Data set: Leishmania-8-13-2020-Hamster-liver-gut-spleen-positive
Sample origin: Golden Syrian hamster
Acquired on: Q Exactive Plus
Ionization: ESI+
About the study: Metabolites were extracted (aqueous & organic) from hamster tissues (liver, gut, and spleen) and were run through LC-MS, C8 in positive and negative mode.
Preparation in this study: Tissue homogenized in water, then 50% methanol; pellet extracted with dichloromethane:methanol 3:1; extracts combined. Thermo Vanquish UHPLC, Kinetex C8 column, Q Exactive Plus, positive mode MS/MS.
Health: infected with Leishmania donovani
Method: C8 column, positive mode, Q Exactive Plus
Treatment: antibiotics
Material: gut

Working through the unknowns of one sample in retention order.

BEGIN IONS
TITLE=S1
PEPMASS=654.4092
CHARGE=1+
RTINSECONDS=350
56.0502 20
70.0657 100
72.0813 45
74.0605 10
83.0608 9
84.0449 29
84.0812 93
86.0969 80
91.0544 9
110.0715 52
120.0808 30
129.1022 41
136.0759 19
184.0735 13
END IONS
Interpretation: Small ions: 120.0808 C8H10N+, 110.0715 C5H8N3+, 91.0544 C7H7+, 86.0969 C5H12N+, 84.0812 C5H10N+, 84.0449 C4H6NO+, 83.0608 C4H7N2+, 74.0605 C3H8NO+, 72.0813 C4H10N+, 70.0657 C4H8N+, 56.0502 C3H6N+. Commonly read as 120.0808 (phenylalanine immonium), 110.0715 (histidine immonium), 84.0812 (lysine or pipecolate immonium), though other structures fit. Formula: undetermined. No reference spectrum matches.

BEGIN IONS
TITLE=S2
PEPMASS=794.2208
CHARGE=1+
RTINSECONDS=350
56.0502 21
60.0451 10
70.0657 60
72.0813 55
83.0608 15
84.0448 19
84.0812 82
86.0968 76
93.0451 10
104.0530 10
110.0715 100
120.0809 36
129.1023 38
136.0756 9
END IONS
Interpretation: Small ions: 120.0809 C8H10N+, 110.0715 C5H8N3+, 93.0451 C5H5N2+, 86.0968 C5H12N+, 84.0812 C5H10N+, 84.0448 C4H6NO+, 83.0608 C4H7N2+, 72.0813 C4H10N+, 70.0657 C4H8N+, 60.0451 C2H6NO+, 56.0502 C3H6N+. Commonly read as 120.0809 (phenylalanine immonium), 110.0715 (histidine immonium), 84.0812 (lysine or pipecolate immonium), though other structures fit. Formula: undetermined. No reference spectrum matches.

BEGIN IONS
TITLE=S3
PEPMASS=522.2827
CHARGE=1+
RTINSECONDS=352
55.0550 12 C4H7+
67.0548 24 C5H7+
69.0706 12 C5H9+
70.0657 11 C4H8N+
81.0704 27 C6H9+
86.0967 10 C5H12N+
88.0397 36 C3H6NO2+
95.0859 23 C7H11+
98.9846 17 H4O4P+
106.0501 16 C3H8NO3+
148.0036 10
155.0106 9 C3H8O5P+
263.2360 11
337.2734 100 C21H37O3+
END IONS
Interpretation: A weak lead: LPS 18:2, C24H44NO9P, [M+H]+. Confidence 0.53.

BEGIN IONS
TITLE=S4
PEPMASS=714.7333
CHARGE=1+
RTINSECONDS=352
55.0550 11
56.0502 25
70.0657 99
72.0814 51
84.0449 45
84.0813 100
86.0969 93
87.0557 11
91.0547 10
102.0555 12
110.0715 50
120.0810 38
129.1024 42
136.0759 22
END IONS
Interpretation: Small ions: 120.0810 C8H10N+, 110.0715 C5H8N3+, 102.0555 C4H8NO2+, 91.0547 C7H7+, 87.0557 C3H7N2O+, 86.0969 C5H12N+, 84.0813 C5H10N+, 84.0449 C4H6NO+, 72.0814 C4H10N+, 70.0657 C4H8N+, 56.0502 C3H6N+, 55.0550 C4H7+. Commonly read as 120.0810 (phenylalanine immonium), 110.0715 (histidine immonium), 84.0813 (lysine or pipecolate immonium), though other structures fit. Formula: undetermined. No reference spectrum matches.

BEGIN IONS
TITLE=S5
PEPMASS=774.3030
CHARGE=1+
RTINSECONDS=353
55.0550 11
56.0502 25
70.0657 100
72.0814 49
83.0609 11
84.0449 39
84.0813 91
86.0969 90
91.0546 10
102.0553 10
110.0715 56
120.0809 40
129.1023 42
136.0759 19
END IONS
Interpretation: Small ions: 120.0809 C8H10N+, 110.0715 C5H8N3+, 102.0553 C4H8NO2+, 91.0546 C7H7+, 86.0969 C5H12N+, 84.0813 C5H10N+, 84.0449 C4H6NO+, 83.0609 C4H7N2+, 72.0814 C4H10N+, 70.0657 C4H8N+, 56.0502 C3H6N+, 55.0550 C4H7+. Commonly read as 120.0809 (phenylalanine immonium), 110.0715 (histidine immonium), 84.0813 (lysine or pipecolate immonium), though other structures fit. Formula: undetermined. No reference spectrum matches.

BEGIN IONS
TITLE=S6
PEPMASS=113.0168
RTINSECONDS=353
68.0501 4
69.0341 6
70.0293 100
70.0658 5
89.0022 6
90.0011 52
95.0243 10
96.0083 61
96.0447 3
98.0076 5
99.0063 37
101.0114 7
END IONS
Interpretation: Formula: undetermined. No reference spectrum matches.

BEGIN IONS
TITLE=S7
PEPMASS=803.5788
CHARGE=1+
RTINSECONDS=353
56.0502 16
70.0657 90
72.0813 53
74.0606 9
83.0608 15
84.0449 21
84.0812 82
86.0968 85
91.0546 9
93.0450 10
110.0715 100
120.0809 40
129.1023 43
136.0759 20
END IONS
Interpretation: Small ions: 120.0809 C8H10N+, 110.0715 C5H8N3+, 93.0450 C5H5N2+, 91.0546 C7H7+, 86.0968 C5H12N+, 84.0812 C5H10N+, 84.0449 C4H6NO+, 83.0608 C4H7N2+, 74.0606 C3H8NO+, 72.0813 C4H10N+, 70.0657 C4H8N+, 56.0502 C3H6N+. Commonly read as 120.0809 (phenylalanine immonium), 110.0715 (histidine immonium), 86.0968 (leucine or isoleucine immonium), though other structures fit. Formula: undetermined. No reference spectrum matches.

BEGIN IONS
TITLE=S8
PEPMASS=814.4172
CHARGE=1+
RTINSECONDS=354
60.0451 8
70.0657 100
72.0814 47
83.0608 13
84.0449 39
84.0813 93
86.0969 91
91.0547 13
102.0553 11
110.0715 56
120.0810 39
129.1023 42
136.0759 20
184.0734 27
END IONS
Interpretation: Small ions: 120.0810 C8H10N+, 110.0715 C5H8N3+, 102.0553 C4H8NO2+, 91.0547 C7H7+, 86.0969 C5H12N+, 84.0813 C5H10N+, 84.0449 C4H6NO+, 83.0608 C4H7N2+, 72.0814 C4H10N+, 70.0657 C4H8N+, 60.0451 C2H6NO+. Commonly read as 120.0810 (phenylalanine immonium), 110.0715 (histidine immonium), 84.0813 (lysine or pipecolate immonium), though other structures fit. Formula: undetermined. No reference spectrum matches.

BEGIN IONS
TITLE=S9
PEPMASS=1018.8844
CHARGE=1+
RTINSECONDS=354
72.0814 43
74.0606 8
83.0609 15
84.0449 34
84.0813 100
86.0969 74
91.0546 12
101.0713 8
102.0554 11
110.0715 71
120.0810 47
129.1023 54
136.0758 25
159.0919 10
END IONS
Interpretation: Small ions: 159.0919 C10H11N2+, 120.0810 C8H10N+, 102.0554 C4H8NO2+, 101.0713 C4H9N2O+, 91.0546 C7H7+, 86.0969 C5H12N+, 84.0813 C5H10N+, 84.0449 C4H6NO+, 83.0609 C4H7N2+, 74.0606 C3H8NO+, 72.0814 C4H10N+. Commonly read as 120.0810 (phenylalanine immonium), 84.0813 (lysine or pipecolate immonium), 84.0449 (glutamate or glutamine fragment), though other structures fit. Formula: undetermined. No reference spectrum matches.

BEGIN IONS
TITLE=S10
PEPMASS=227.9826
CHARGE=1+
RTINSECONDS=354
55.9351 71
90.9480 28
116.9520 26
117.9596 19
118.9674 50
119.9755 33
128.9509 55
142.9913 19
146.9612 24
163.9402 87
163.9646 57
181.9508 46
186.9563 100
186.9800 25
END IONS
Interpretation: Likely inorganic or metal-containing ion. Confidence 0.80.

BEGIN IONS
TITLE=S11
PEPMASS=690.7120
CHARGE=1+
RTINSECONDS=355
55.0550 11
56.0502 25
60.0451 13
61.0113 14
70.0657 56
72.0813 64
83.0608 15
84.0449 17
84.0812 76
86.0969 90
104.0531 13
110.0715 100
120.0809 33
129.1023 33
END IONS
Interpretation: Small ions: 120.0809 C8H10N+, 110.0715 C5H8N3+, 86.0969 C5H12N+, 84.0812 C5H10N+, 84.0449 C4H6NO+, 83.0608 C4H7N2+, 72.0813 C4H10N+, 70.0657 C4H8N+, 60.0451 C2H6NO+, 56.0502 C3H6N+, 55.0550 C4H7+. Commonly read as 120.0809 (phenylalanine immonium), 110.0715 (histidine immonium), 86.0969 (leucine or isoleucine immonium), though other structures fit. Formula: undetermined. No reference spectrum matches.

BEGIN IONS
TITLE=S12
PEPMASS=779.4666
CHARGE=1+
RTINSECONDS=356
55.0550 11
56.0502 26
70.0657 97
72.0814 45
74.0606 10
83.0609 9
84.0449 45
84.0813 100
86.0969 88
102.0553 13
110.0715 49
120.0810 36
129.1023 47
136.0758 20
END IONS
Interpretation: Small ions: 120.0810 C8H10N+, 110.0715 C5H8N3+, 102.0553 C4H8NO2+, 86.0969 C5H12N+, 84.0813 C5H10N+, 84.0449 C4H6NO+, 83.0609 C4H7N2+, 74.0606 C3H8NO+, 72.0814 C4H10N+, 70.0657 C4H8N+, 56.0502 C3H6N+, 55.0550 C4H7+. Commonly read as 120.0810 (phenylalanine immonium), 110.0715 (histidine immonium), 86.0969 (leucine or isoleucine immonium), though other structures fit. Formula: undetermined. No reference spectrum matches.

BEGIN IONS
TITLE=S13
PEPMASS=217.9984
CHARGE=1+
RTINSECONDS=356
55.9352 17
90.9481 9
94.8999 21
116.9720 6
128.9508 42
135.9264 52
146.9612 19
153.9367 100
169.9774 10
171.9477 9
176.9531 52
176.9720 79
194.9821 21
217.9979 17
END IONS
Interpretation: Likely inorganic or metal-containing ion. Confidence 0.80.

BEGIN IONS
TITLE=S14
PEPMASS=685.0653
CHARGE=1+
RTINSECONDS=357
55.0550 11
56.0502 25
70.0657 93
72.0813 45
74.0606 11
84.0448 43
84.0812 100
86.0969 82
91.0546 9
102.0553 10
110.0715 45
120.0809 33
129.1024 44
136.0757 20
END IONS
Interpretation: Small ions: 120.0809 C8H10N+, 110.0715 C5H8N3+, 102.0553 C4H8NO2+, 91.0546 C7H7+, 86.0969 C5H12N+, 84.0812 C5H10N+, 84.0448 C4H6NO+, 74.0606 C3H8NO+, 72.0813 C4H10N+, 70.0657 C4H8N+, 56.0502 C3H6N+, 55.0550 C4H7+. Commonly read as 120.0809 (phenylalanine immonium), 110.0715 (histidine immonium), 86.0969 (leucine or isoleucine immonium), though other structures fit. Formula: undetermined. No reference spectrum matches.

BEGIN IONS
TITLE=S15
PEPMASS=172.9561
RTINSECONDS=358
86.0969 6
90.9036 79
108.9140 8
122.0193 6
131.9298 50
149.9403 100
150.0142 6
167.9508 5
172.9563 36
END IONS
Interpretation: Likely inorganic or metal-containing ion. Confidence 0.80.

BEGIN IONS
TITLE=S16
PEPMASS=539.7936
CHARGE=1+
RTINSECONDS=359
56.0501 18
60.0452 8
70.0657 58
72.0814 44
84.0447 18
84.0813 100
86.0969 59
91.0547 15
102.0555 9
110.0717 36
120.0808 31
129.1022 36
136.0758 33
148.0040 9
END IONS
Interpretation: Small ions: 120.0808 C8H10N+, 102.0555 C4H8NO2+, 91.0547 C7H7+, 86.0969 C5H12N+, 84.0813 C5H10N+, 84.0447 C4H6NO+, 72.0814 C4H10N+, 70.0657 C4H8N+, 60.0452 C2H6NO+, 56.0501 C3H6N+. Commonly read as 120.0808 (phenylalanine immonium), 86.0969 (leucine or isoleucine immonium), 84.0813 (lysine or pipecolate immonium), though other structures fit. Formula: undetermined. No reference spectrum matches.

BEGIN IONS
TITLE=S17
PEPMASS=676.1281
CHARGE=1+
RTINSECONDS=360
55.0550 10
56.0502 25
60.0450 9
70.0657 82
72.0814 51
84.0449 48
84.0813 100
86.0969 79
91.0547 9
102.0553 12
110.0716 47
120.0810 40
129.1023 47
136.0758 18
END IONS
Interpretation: Small ions: 120.0810 C8H10N+, 102.0553 C4H8NO2+, 91.0547 C7H7+, 86.0969 C5H12N+, 84.0813 C5H10N+, 84.0449 C4H6NO+, 72.0814 C4H10N+, 70.0657 C4H8N+, 60.0450 C2H6NO+, 56.0502 C3H6N+, 55.0550 C4H7+. Commonly read as 120.0810 (phenylalanine immonium), 86.0969 (leucine or isoleucine immonium), 84.0813 (lysine or pipecolate immonium), though other structures fit. Tentative formulas, best first: C25H30N3O17S+ (100% of fragment height). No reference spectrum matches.

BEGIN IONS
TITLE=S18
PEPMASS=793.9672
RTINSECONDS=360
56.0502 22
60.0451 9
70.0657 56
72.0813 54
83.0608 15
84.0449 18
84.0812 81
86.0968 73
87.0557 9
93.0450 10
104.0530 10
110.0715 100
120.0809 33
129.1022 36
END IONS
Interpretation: Small ions: 120.0809 C8H10N+, 110.0715 C5H8N3+, 93.0450 C5H5N2+, 87.0557 C3H7N2O+, 86.0968 C5H12N+, 84.0812 C5H10N+, 84.0449 C4H6NO+, 83.0608 C4H7N2+, 72.0813 C4H10N+, 70.0657 C4H8N+, 60.0451 C2H6NO+, 56.0502 C3H6N+. Commonly read as 120.0809 (phenylalanine immonium), 110.0715 (histidine immonium), 86.0968 (leucine or isoleucine immonium), though other structures fit. Formula: undetermined. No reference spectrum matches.

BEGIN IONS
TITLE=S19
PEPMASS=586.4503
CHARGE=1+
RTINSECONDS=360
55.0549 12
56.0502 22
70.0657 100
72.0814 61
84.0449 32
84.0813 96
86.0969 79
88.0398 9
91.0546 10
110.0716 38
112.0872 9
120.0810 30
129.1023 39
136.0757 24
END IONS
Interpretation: Small ions: 120.0810 C8H10N+, 91.0546 C7H7+, 88.0398 C3H6NO2+, 86.0969 C5H12N+, 84.0813 C5H10N+, 84.0449 C4H6NO+, 72.0814 C4H10N+, 70.0657 C4H8N+, 56.0502 C3H6N+, 55.0549 C4H7+. Commonly read as 120.0810 (phenylalanine immonium), 86.0969 (leucine or isoleucine immonium), 84.0813 (lysine or pipecolate immonium), though other structures fit. Formula: undetermined. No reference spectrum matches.

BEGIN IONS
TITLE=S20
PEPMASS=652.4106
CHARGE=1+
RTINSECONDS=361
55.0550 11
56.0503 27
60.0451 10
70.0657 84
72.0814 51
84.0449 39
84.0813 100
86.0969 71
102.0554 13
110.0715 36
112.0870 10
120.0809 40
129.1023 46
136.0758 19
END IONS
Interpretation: Small ions: 120.0809 C8H10N+, 112.0870 C5H10N3+, 102.0554 C4H8NO2+, 86.0969 C5H12N+, 84.0813 C5H10N+, 84.0449 C4H6NO+, 72.0814 C4H10N+, 70.0657 C4H8N+, 60.0451 C2H6NO+, 56.0503 C3H6N+, 55.0550 C4H7+. Commonly read as 120.0809 (phenylalanine immonium), 86.0969 (leucine or isoleucine immonium), 84.0813 (lysine or pipecolate immonium), though other structures fit. Formula: undetermined. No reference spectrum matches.

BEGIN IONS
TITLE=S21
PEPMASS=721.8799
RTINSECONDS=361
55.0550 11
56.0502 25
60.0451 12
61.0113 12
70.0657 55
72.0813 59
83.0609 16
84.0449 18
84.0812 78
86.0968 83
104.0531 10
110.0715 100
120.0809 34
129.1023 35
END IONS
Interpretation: Small ions: 120.0809 C8H10N+, 110.0715 C5H8N3+, 86.0968 C5H12N+, 84.0812 C5H10N+, 84.0449 C4H6NO+, 83.0609 C4H7N2+, 72.0813 C4H10N+, 70.0657 C4H8N+, 60.0451 C2H6NO+, 56.0502 C3H6N+, 55.0550 C4H7+. Commonly read as 120.0809 (phenylalanine immonium), 110.0715 (histidine immonium), 86.0968 (leucine or isoleucine immonium), though other structures fit. Formula: undetermined. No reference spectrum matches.

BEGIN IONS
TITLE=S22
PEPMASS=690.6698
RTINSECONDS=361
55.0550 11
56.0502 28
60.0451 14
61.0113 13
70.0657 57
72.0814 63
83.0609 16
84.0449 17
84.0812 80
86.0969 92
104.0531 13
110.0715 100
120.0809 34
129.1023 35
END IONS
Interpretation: Small ions: 120.0809 C8H10N+, 110.0715 C5H8N3+, 86.0969 C5H12N+, 84.0812 C5H10N+, 84.0449 C4H6NO+, 83.0609 C4H7N2+, 72.0814 C4H10N+, 70.0657 C4H8N+, 60.0451 C2H6NO+, 56.0502 C3H6N+, 55.0550 C4H7+. Commonly read as 120.0809 (phenylalanine immonium), 110.0715 (histidine immonium), 86.0969 (leucine or isoleucine immonium), though other structures fit. Formula: undetermined. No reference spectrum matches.

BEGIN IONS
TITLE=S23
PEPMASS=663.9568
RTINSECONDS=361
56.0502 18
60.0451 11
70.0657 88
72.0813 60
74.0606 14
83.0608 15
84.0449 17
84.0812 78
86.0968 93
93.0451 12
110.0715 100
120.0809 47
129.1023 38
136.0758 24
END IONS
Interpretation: Small ions: 120.0809 C8H10N+, 110.0715 C5H8N3+, 93.0451 C5H5N2+, 86.0968 C5H12N+, 84.0812 C5H10N+, 84.0449 C4H6NO+, 83.0608 C4H7N2+, 74.0606 C3H8NO+, 72.0813 C4H10N+, 70.0657 C4H8N+, 60.0451 C2H6NO+, 56.0502 C3H6N+. Commonly read as 120.0809 (phenylalanine immonium), 110.0715 (histidine immonium), 86.0968 (leucine or isoleucine immonium), though other structures fit. Formula: undetermined. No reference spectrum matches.

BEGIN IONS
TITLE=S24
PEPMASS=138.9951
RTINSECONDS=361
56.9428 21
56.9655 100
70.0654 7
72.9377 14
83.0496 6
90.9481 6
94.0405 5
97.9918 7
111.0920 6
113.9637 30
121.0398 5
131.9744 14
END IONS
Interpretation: Likely inorganic or metal-containing ion. Confidence 0.80.

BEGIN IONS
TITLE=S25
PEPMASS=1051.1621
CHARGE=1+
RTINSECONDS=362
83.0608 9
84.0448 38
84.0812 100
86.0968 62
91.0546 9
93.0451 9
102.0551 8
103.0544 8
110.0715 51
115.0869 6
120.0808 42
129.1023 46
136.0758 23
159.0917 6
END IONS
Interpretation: Small ions: 159.0917 C10H11N2+, 120.0808 C8H10N+, 115.0869 C5H11N2O+, 110.0715 C5H8N3+, 103.0544 C8H7+, 102.0551 C4H8NO2+, 93.0451 C5H5N2+, 91.0546 C7H7+, 86.0968 C5H12N+, 84.0812 C5H10N+, 84.0448 C4H6NO+, 83.0608 C4H7N2+. Commonly read as 120.0808 (phenylalanine immonium), 110.0715 (histidine immonium), 86.0968 (leucine or isoleucine immonium), though other structures fit. Formula: undetermined. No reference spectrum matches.

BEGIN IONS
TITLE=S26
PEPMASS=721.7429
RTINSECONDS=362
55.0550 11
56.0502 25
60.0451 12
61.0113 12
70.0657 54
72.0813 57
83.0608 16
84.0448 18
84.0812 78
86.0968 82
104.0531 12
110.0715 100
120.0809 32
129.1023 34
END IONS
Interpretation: Small ions: 120.0809 C8H10N+, 110.0715 C5H8N3+, 86.0968 C5H12N+, 84.0812 C5H10N+, 84.0448 C4H6NO+, 83.0608 C4H7N2+, 72.0813 C4H10N+, 70.0657 C4H8N+, 60.0451 C2H6NO+, 56.0502 C3H6N+, 55.0550 C4H7+. Commonly read as 120.0809 (phenylalanine immonium), 110.0715 (histidine immonium), 86.0968 (leucine or isoleucine immonium), though other structures fit. Formula: undetermined. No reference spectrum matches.

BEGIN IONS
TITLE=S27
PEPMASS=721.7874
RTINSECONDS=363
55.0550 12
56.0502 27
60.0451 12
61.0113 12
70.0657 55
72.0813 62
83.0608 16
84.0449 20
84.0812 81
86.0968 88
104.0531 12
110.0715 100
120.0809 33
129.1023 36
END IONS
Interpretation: Small ions: 120.0809 C8H10N+, 110.0715 C5H8N3+, 86.0968 C5H12N+, 84.0812 C5H10N+, 84.0449 C4H6NO+, 83.0608 C4H7N2+, 72.0813 C4H10N+, 70.0657 C4H8N+, 60.0451 C2H6NO+, 56.0502 C3H6N+, 55.0550 C4H7+. Commonly read as 120.0809 (phenylalanine immonium), 110.0715 (histidine immonium), 86.0968 (leucine or isoleucine immonium), though other structures fit. Formula: undetermined. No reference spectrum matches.

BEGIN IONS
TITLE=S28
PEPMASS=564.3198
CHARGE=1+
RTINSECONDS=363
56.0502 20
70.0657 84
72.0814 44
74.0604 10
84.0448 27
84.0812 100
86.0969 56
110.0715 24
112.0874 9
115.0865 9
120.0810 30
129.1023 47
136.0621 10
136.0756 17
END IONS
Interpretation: Small ions: 120.0810 C8H10N+, 115.0865 C5H11N2O+, 110.0715 C5H8N3+, 86.0969 C5H12N+, 84.0812 C5H10N+, 84.0448 C4H6NO+, 74.0604 C3H8NO+, 72.0814 C4H10N+, 70.0657 C4H8N+, 56.0502 C3H6N+. Commonly read as 120.0810 (phenylalanine immonium), 110.0715 (histidine immonium), 86.0969 (leucine or isoleucine immonium), though other structures fit. Formula: undetermined. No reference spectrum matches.

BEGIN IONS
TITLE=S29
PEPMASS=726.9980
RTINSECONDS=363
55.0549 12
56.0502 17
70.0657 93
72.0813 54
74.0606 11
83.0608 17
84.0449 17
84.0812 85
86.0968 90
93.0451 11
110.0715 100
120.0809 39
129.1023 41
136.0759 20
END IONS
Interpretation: Small ions: 120.0809 C8H10N+, 110.0715 C5H8N3+, 93.0451 C5H5N2+, 86.0968 C5H12N+, 84.0812 C5H10N+, 84.0449 C4H6NO+, 83.0608 C4H7N2+, 74.0606 C3H8NO+, 72.0813 C4H10N+, 70.0657 C4H8N+, 56.0502 C3H6N+, 55.0549 C4H7+. Commonly read as 120.0809 (phenylalanine immonium), 110.0715 (histidine immonium), 86.0968 (leucine or isoleucine immonium), though other structures fit. Formula: undetermined. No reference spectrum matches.
